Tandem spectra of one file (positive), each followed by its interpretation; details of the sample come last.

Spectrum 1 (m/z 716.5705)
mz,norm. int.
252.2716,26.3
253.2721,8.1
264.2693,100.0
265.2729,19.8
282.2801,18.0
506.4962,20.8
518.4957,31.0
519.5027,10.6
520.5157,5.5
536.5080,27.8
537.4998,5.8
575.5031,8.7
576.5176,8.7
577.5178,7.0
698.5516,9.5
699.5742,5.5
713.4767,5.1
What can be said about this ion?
Tentatively the lipid HexCer 34:1;O3 (C40H77NO9, [M+H]+). A better scan would help confirm this. Estimated probability 0.65. RT = 618 s.
Peak assignments: 264.2693 C18H34N+ | 282.2801 C18H36NO+ | 518.4957 C34H64NO2+ | 537.4998 C38H65O+ | 575.5031 C37H67O4+ | 576.5176 C33H70NO6+ | 577.5178 C37H69O4+ | 698.5516 C40H76NO8+

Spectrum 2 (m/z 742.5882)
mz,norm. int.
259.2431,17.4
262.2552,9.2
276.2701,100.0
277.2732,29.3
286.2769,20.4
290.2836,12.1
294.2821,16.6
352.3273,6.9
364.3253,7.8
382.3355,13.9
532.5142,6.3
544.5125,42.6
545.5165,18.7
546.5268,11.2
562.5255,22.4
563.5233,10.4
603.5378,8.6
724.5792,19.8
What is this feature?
The ion is C42H80NO9+. A better scan would help confirm this. RT = 628 s

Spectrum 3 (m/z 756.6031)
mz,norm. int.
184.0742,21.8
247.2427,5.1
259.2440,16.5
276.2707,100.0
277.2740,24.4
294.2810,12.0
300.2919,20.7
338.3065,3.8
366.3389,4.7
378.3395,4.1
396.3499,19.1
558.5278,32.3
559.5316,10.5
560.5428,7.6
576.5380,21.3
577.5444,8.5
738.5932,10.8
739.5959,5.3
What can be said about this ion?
Mass differences fit H2O to 738.5932, C6H12O6 to 576.5380. Formula: undetermined. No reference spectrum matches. RT = 644 s

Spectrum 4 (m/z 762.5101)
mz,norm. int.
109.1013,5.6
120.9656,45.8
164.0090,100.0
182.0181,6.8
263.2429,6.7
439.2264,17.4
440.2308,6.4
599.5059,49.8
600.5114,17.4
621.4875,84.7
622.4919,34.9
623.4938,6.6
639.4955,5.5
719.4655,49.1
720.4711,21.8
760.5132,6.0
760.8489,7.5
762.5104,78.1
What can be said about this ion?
Mass differences fit C2H8NO4P to 621.4875. Fragments with one fitting formula: 109.1013 C8H13+. Formula: undetermined. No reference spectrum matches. RT = 688 s

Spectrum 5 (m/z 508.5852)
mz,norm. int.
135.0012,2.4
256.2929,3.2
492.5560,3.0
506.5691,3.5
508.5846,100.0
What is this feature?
Likely inorganic or metal-containing ion. Estimated probability 0.80. RT = 711 s

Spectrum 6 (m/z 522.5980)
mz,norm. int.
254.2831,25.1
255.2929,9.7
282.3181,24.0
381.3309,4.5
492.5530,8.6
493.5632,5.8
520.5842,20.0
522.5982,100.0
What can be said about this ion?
Tentative composition C36H76N+. RT = 772 s

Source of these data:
Source given for the study: food metagenome
Instrument: maXis
Preparation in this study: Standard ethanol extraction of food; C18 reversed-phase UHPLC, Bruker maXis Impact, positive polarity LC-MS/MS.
Material: Mushrooms_stuffed
Extract: ethanol
Method: C18 RP-UHPLC, maXis Impact, positive LC-MS/MS
Project: GFOP - Food - Plate13 complex
Keywords: Global FoodOmics, GFOP, food, complex foods, metabolome, microbiome
